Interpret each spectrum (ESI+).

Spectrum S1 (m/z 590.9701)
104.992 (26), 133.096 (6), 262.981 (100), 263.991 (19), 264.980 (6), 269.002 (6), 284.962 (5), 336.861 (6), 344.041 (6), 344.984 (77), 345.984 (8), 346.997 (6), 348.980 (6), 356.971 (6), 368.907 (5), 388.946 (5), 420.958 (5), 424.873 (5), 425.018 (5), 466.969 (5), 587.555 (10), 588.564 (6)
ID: Reads as inorganic or metal-containing ion. This scan alone may not settle the call. Elutes at 10.7 min.

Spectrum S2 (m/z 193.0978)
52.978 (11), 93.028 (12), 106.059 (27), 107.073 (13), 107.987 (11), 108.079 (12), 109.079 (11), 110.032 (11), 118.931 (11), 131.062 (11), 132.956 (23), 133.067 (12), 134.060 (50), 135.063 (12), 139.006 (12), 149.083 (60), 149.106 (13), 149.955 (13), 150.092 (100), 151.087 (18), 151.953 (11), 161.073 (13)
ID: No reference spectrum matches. Candidate ion formulas, none certain: C10H13N2O2+ (score 0.23, explains 53%). Mass differences fit CH4O to 161.073, C2H2O to 151.087, HNCO to 150.092. Elutes at 6.7 min.

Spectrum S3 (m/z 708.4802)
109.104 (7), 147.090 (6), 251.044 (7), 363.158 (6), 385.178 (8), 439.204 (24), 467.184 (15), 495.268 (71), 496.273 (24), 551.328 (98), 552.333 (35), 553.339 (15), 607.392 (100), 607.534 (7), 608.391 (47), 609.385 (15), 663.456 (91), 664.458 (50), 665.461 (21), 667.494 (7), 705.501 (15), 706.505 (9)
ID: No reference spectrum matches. Candidate ion formulas, none certain: C36H71NO10P+ (score 0.14, explains 82%); C43H66NO7+ (score 0.10, explains 82%). Mass differences fit CH3NO to 663.456. Elutes at 9.7 min.

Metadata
Mass spectrometer: impact
Preparation in this study: Sea surface water extracted on C18 or carbon solid phase; aerosol collected as sea spray; injections of 5-20 uL; reversed-phase LC on Bruker maXis Impact QTOF.
Method: injection 10 uL
Material: sea spray aerosol
Extract: aerosol headspace collection
Title: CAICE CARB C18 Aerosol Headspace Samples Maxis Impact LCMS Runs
Keywords: CAICE
